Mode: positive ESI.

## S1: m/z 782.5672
ion at 184.0193, 3
ion at 599.6057, 19
ion at 641.6326, 11
ion at 723.5541, 100 = C42H78NO6P+•
Annotation?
Ion formula probably C44H81NO8P+. Confidence 0.67. RT = 57.7 min

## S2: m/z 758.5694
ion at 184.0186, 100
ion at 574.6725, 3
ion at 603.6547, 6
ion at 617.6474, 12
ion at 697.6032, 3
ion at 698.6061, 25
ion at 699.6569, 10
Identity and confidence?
The ion is C42H81NO8P+. A better scan would help confirm this. Some main peaks are unassigned, so the spectrum may be mixed. RT = 57.7 min

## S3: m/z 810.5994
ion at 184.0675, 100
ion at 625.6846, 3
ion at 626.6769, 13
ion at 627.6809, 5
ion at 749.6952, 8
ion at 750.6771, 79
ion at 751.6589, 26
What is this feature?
The ion is C46H85NO8P+. Some main peaks are unassigned, so the spectrum may be mixed. RT = 57.3 min

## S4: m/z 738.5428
ion at 184.0394, 3
ion at 361.3375, 26
ion at 378.3173, 100 = C27H40N+
ion at 720.6711, 14
Annotation?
The ion is C42H77NO7P+. Class: Glycerophospholipids. A better scan would help confirm this. Confidence 0.98. RT = 57.2 min

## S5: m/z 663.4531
ion at 439.2038, 14 = C26H32O4P+
ion at 440.2072, 2
ion at 495.2665, 100 = C30H40O4P+
ion at 496.2696, 19
ion at 551.3298, 83 = C34H48O4P+
ion at 552.3331, 19
ion at 607.3925, 24 = C38H56O4P+ (C4H8 lost)
ion at 608.3961, 6
ion at 663.4542, 2 = C42H64O4P+ (precursor)
Identity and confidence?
Tentatively Tris(2,4-di-tert-butylphenyl)phosphate, CC(C)(C)c1ccc(OP(=O)(Oc2ccc(C(C)(C)C)cc2C(C)(C)C)Oc2ccc(C(C)(C)C)cc2C(C)(C)C)c(C(C)(C)C)c1 (C42H63O4P, [M+H]+). Class: Organic phosphoric acids and derivatives. Confidence 0.64. RT = 58.5 min.
Structure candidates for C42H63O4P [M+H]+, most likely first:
- Tris(2,4-di-tert-butylphenyl)phosphate, CC(C)(C)c1ccc(OP(=O)(Oc2ccc(C(C)(C)C)cc2C(C)(C)C)Oc2ccc(C(C)(C)C)cc2C(C)(C)C)c(C(C)(C)C)c1 (0.64)
- other (0.36)

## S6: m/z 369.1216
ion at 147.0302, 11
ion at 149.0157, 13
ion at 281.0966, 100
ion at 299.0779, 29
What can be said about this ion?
Reads as siloxane background ion. A better scan would help confirm this. Confidence 0.93. RT = 58.8 min

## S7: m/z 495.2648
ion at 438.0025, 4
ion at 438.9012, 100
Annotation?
The ion is C30H40O4P+. A better scan would help confirm this. RT = 58.7 min

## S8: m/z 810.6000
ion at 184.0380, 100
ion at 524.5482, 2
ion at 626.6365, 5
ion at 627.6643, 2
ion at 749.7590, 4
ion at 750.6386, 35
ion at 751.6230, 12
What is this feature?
Ion formula probably C46H85NO8P+. RT = 58.4 min

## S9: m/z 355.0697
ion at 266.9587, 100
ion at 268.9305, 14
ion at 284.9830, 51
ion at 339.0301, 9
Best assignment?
Reads as inorganic or metal-containing ion. Confidence 0.65. RT = 58.5 min

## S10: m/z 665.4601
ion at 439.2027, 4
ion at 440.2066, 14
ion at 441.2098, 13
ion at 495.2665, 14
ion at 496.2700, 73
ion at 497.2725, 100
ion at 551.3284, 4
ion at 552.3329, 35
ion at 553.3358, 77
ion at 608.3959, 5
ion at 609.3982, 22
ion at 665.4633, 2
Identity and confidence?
Ion formula probably C42H64O4P+. What was isolated is the M+2 isotope of that ion. RT = 58.5 min

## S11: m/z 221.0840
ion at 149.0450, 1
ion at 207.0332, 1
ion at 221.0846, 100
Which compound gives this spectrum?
Reads as siloxane background ion. Confidence 0.95. RT = 58.8 min

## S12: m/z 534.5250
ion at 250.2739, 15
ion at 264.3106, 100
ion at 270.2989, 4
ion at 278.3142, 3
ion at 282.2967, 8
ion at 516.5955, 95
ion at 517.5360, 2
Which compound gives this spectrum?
The ion is C35H68NO2+. A better scan would help confirm this. Some main peaks are unassigned, so the spectrum may be mixed. RT = 57.4 min

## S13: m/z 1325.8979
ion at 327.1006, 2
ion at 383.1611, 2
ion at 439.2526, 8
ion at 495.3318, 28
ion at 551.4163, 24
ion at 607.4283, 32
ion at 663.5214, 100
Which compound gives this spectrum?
The ion is C84H127O8P2+. This ion alone may not settle the call. Some main peaks are unassigned, so the spectrum may be mixed. RT = 58.7 min

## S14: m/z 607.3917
ion at 327.0786, 7 = C18H16O4P+
ion at 383.1413, 40 = C22H24O4P+
ion at 384.1448, 3
ion at 439.2038, 95 = C26H32O4P+
ion at 440.2075, 9
ion at 495.2665, 100 = C30H40O4P+
ion at 496.2694, 11
ion at 551.3299, 4 = C34H48O4P+ (C4H8 lost)
What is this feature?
Ion C38H56O4P+, likely [M+H]+ of C38H55O4P; structure open. Confidence 0.86. RT = 58.6 min.
Structure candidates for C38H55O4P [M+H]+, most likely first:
- CC(C)(C)c1ccc(OP(=O)(Oc2ccc(C(C)(C)C)cc2C(C)(C)C)Oc2ccc(C(C)(C)C)cc2C(C)(C)C)cc1 (in silico) (0.16)
- (2-tert-butylphenyl) bis(2,4-ditert-butylphenyl) phosphate, CC(C)(C)c1ccc(OP(=O)(Oc2ccccc2C(C)(C)C)Oc2ccc(C(C)(C)C)cc2C(C)(C)C)c(C(C)(C)C)c1 (0.04)
- other (0.80)

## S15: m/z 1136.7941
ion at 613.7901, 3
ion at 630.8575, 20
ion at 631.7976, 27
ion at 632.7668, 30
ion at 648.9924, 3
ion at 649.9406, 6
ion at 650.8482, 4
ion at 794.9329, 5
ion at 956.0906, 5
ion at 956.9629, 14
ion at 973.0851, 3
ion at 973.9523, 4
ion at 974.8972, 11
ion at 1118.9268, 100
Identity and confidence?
Ion formula probably C60H112NO18+. What was isolated is the M+2 isotope of that ion. RT = 58.9 min

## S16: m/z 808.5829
ion at 124.9998, 2
ion at 146.9819, 62 = C2H5NaO4P+
ion at 184.0735, 100
ion at 467.2538, 5 = C23H41NaO6P+
ion at 603.5350, 34
ion at 625.5167, 90
ion at 626.5212, 6
ion at 667.5675, 2
ion at 749.5092, 47 = C41H75NaO8P+ (C3H9N lost)
ion at 750.5155, 3
ion at 808.5836, 29 = C44H84NNaO8P+ (precursor)
What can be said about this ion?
Ion formula probably C44H84NNaO8P+. A better scan would help confirm this. Confidence 0.66. RT = 58.2 min

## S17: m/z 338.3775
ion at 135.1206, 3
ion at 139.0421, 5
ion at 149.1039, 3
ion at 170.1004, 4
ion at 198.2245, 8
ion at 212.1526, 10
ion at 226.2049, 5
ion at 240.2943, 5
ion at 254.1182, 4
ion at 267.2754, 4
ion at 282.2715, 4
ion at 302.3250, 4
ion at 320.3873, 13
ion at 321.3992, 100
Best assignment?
Ion formula probably C23H48N+. A better scan would help confirm this. RT = 57.5 min

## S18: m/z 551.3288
ion at 221.0848, 3
ion at 327.0782, 2
ion at 383.1413, 19 = C22H24O4P+
ion at 384.1446, 2
ion at 439.2037, 68 = C26H32O4P+
ion at 440.2073, 11
ion at 495.2664, 100 = C30H40O4P+ (C4H8 lost)
ion at 496.2695, 19
ion at 551.3298, 5 = C34H48O4P+ (precursor)
What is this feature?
Ion C34H48O4P+, likely [M+H]+ of C34H47O4P; structure open. Confidence 0.74. RT = 58.6 min.
Structure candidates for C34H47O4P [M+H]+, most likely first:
- bis(2,4-ditert-butylphenyl) phenyl phosphate, CC(C)(C)c1ccc(OP(=O)(Oc2ccccc2)Oc2ccc(C(C)(C)C)cc2C(C)(C)C)c(C(C)(C)C)c1 (0.19)
- CC(C)(C)c1ccc(OP(=O)(Oc2ccc(C(C)(C)C)cc2)Oc2ccc(C(C)(C)C)cc2C(C)(C)C)cc1 (in silico) (0.03)
- other (0.78)

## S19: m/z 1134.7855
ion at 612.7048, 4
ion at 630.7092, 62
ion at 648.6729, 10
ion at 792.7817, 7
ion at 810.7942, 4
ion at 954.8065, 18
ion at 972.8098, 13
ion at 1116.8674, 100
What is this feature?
Ion formula probably C60H112NO18+. A better scan would help confirm this. Some main peaks are unassigned, so the spectrum may be mixed. RT = 58.8 min

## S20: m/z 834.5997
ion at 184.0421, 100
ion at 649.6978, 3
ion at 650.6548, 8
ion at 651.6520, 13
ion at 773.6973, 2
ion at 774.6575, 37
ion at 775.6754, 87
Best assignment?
Ion formula probably C48H85NO8P+. Some main peaks are unassigned, so the spectrum may be mixed. RT = 57.8 min

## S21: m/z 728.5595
ion at 339.3427, 21
ion at 390.3159, 100 = C28H40N+
ion at 710.6464, 11
What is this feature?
Ion C41H79NO7P+, likely [M+H]+ of C41H78NO7P; structure open. Class: Glycerophospholipids. A better scan would help confirm this. Confidence 0.90. RT = 58.4 min

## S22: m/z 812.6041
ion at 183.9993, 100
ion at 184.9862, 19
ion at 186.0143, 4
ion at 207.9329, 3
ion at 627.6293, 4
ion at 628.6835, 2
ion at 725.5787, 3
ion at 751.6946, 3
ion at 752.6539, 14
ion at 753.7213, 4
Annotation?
Ion formula probably C46H85NO8P+. What was isolated is the M+2 isotope of that ion. RT = 57.3 min

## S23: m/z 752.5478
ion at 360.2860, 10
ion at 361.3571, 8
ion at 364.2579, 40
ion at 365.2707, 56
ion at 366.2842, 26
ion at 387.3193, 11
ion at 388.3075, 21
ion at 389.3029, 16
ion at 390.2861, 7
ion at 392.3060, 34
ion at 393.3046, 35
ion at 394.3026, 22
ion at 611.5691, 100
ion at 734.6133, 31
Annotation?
Ion formula probably C43H77NO7P+. What was isolated is the M+2 isotope of that ion. Confidence 0.79. RT = 57.0 min

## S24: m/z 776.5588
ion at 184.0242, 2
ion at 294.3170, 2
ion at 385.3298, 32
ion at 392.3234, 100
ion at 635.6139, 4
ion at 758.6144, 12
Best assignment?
The ion is C45H79NO7P+. A better scan would help confirm this. RT = 58.4 min

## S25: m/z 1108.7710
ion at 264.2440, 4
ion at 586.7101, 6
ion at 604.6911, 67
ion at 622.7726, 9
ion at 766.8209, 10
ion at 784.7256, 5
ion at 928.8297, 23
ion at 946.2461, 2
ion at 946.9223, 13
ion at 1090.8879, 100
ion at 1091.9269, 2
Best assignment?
Ion formula probably C58H110NO18+. A better scan would help confirm this. Some main peaks are unassigned, so the spectrum may be mixed. RT = 58.8 min

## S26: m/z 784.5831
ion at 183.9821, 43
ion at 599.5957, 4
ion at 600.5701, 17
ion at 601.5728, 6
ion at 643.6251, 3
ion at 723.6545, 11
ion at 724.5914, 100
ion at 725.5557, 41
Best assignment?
Ion formula probably C44H83NO8P+. A better scan would help confirm this. RT = 58.1 min

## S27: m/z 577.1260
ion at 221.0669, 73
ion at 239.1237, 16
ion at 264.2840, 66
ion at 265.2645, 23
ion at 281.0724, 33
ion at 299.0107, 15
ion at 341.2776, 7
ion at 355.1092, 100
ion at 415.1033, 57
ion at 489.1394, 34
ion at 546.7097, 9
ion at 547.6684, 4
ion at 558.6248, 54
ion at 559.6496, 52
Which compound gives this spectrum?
Reads as siloxane background ion. A better scan would help confirm this. Confidence 0.93. RT = 58.5 min

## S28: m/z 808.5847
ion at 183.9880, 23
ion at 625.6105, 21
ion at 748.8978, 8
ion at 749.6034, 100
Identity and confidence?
Ion formula probably C46H83NO8P+. Some main peaks are unassigned, so the spectrum may be mixed. RT = 57.2 min

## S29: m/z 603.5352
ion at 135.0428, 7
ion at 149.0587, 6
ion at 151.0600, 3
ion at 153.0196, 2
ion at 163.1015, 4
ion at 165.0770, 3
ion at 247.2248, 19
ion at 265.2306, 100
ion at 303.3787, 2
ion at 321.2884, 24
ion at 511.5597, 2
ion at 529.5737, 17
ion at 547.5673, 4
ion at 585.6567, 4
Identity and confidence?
The ion is C39H71O4+. A better scan would help confirm this. Some main peaks are unassigned, so the spectrum may be mixed. RT = 56.8 min

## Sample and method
Organism or sample type: Homo sapiens
Instrument: LTQ Orbitrap Velos
Preparation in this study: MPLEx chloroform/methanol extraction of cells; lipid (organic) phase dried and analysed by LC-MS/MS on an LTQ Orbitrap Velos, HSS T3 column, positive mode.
Material: primary lung fibroblasts
Time: 12 h
Treatment: mock infection (no virus)
Method: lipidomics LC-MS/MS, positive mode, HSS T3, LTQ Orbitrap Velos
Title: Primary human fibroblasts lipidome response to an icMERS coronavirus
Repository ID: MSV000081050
